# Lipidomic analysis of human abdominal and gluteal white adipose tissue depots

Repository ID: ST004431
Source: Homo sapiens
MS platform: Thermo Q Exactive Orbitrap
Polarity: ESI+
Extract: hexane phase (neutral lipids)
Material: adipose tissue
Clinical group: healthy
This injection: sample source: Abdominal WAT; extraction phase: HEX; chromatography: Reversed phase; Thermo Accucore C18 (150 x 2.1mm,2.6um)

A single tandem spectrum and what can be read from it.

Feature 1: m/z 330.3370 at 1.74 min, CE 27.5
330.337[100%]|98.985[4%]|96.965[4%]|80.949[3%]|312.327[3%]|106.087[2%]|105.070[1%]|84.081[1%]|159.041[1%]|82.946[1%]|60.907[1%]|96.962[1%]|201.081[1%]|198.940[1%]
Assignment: Ion formula probably C20H44NO2+.
